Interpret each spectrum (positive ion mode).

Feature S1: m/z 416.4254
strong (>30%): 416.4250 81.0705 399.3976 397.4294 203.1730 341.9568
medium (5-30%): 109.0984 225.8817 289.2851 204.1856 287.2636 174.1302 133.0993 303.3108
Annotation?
Tentative composition C29H54N+. Much of the strong signal is not assigned to this ion. tR 709 s.

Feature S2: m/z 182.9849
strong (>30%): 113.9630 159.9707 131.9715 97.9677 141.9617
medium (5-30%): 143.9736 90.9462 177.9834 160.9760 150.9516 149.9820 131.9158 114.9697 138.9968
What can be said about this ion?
Likely inorganic or metal-containing ion. Confidence 0.80. tR 672 s.

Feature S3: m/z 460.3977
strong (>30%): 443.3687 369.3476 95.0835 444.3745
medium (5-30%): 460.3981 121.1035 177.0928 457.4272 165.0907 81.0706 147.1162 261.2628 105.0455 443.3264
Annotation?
Neutral losses: NH3 to 443.3687. Low-mass fragments fit 165.0907 C10H13O2+, 147.1162 C11H15+. Formula: undetermined. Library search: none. tR 714 s.

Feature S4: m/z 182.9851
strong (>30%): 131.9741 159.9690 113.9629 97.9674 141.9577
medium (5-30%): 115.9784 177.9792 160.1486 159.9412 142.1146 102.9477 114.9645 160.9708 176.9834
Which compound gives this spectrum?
Likely inorganic or metal-containing ion. Confidence 0.80. tR 667 s.

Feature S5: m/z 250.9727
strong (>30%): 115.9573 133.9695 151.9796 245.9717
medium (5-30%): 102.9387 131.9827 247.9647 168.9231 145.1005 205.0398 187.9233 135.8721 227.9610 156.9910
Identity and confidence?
Likely inorganic or metal-containing ion. Confidence 0.80. tR 678 s.

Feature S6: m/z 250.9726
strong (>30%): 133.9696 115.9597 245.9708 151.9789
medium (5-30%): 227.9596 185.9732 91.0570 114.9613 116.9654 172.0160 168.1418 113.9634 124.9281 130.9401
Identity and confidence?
Likely inorganic or metal-containing ion. Confidence 0.80. tR 680 s.

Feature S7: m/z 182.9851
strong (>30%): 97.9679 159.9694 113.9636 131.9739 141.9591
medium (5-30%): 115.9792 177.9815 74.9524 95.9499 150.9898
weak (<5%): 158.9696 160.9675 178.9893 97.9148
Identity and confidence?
Likely inorganic or metal-containing ion. Confidence 0.80. tR 668 s.

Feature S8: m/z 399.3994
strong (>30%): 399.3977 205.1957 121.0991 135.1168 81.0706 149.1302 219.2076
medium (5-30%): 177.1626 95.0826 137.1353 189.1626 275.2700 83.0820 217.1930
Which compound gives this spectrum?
Tentative composition C29H51+. A better scan would help confirm this. Much of the strong signal is not assigned to this ion. tR 699 s.

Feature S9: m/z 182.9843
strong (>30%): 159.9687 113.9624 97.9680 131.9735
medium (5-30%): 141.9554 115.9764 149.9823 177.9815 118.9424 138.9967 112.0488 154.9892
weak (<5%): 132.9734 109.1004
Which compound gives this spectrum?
Likely inorganic or metal-containing ion. Confidence 0.80. tR 669 s.

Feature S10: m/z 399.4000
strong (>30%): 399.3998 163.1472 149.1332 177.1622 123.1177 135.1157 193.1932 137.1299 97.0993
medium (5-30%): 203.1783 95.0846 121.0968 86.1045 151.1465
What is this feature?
Low-mass fragments fit 163.1472 C12H19+, 135.1157 C10H15+, 121.0968 C4H13N2O2+, 95.0846 C7H11+. Formula: undetermined. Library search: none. tR 697 s.

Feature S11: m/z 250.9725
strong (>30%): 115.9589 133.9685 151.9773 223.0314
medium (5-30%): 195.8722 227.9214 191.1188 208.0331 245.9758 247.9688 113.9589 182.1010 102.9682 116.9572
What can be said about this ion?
Likely inorganic or metal-containing ion. Confidence 0.65. tR 682 s.

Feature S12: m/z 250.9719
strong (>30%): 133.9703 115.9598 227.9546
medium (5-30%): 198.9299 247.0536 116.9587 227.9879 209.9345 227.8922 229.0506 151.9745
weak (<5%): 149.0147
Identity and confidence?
Likely inorganic or metal-containing ion. Confidence 0.65. tR 685 s.

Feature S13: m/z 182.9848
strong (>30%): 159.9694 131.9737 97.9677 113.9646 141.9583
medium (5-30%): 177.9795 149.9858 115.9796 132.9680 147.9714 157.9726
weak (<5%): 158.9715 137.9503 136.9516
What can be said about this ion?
Likely inorganic or metal-containing ion. Confidence 0.80. tR 667 s.

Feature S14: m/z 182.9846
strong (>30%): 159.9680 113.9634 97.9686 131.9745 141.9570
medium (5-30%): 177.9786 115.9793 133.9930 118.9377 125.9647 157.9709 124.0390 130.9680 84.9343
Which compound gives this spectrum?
Likely inorganic or metal-containing ion. Confidence 0.80. tR 669 s.

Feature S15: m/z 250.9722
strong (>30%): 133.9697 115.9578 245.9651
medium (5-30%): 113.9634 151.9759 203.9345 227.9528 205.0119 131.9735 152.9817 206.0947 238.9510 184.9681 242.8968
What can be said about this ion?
Likely inorganic or metal-containing ion. Confidence 0.80. tR 679 s.

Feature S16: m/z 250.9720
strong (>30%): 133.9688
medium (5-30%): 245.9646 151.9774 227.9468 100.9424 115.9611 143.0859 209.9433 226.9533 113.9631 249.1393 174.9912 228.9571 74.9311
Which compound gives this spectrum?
Likely inorganic or metal-containing ion. Confidence 0.80. tR 678 s.

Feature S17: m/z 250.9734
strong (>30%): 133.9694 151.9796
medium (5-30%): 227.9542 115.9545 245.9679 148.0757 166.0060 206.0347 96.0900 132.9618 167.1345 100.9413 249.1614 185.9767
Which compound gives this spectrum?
Likely inorganic or metal-containing ion. Confidence 0.80. tR 681 s.

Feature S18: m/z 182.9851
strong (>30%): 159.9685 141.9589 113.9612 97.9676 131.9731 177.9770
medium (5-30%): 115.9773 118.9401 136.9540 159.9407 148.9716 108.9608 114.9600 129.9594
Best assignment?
Likely inorganic or metal-containing ion. Confidence 0.80. tR 670 s.

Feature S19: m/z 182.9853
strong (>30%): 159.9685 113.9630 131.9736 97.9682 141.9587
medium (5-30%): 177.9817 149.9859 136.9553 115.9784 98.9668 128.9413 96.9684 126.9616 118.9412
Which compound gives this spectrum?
Likely inorganic or metal-containing ion. Confidence 0.80. tR 666 s.

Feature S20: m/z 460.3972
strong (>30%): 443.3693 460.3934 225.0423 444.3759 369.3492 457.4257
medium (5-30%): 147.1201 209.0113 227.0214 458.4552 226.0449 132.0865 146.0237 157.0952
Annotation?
Neutral losses: NH3 to 443.3693. Formula: undetermined. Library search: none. tR 715 s.

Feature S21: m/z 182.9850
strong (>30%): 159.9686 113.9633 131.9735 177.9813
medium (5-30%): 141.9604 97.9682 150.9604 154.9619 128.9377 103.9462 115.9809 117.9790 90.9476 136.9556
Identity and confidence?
Likely inorganic or metal-containing ion. Confidence 0.80. tR 672 s.

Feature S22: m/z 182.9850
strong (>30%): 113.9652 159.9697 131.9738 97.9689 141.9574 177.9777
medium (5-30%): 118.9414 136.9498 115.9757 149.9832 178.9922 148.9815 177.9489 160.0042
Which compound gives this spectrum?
Likely inorganic or metal-containing ion. Confidence 0.80. tR 670 s.

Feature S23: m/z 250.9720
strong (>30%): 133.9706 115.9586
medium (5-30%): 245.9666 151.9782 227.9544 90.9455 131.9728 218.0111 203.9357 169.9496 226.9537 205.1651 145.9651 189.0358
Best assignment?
Likely inorganic or metal-containing ion. Confidence 0.80. tR 677 s.

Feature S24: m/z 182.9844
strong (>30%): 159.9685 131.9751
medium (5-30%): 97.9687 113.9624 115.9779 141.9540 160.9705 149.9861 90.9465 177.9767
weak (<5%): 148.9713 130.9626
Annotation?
Likely inorganic or metal-containing ion. Confidence 0.80. tR 671 s.

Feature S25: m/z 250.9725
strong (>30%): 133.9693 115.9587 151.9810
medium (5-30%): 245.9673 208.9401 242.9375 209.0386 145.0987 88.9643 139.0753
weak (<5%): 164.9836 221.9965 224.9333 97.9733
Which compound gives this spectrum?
Likely inorganic or metal-containing ion. Confidence 0.80. tR 679 s.

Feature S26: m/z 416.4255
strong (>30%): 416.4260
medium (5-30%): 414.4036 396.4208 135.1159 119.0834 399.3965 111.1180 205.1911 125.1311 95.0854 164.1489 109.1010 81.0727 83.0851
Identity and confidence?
Neutral losses: NH3 to 399.3965. Low-mass fragments fit 135.1159 C10H15+, 109.1010 C8H13+, 95.0854 C7H11+, 83.0851 C6H11+. Formula: undetermined. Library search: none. tR 711 s.

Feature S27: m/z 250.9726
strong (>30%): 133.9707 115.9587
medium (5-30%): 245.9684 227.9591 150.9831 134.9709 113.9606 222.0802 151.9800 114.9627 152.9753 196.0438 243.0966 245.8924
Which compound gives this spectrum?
Likely inorganic or metal-containing ion. Confidence 0.80. tR 683 s.

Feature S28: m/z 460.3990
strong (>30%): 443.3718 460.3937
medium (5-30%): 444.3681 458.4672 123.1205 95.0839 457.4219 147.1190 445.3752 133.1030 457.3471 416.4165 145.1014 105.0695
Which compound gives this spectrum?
Neutral losses: NH3 to 443.3718. Low-mass fragments fit 105.0695 C8H9+. Formula candidates: C26H54NO5+, score 0.37. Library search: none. tR 713 s.

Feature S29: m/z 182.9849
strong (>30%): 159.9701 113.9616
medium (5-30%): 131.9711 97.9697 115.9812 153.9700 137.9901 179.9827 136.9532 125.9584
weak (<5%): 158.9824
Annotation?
Likely inorganic or metal-containing ion. Confidence 0.80. tR 674 s.

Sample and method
Sample origin: Homo sapiens
Mass spectrometer: maXis
Material: feces (swab extract)
Extract: 90% ethanol-water
Project: AMG Veg 500 09222016
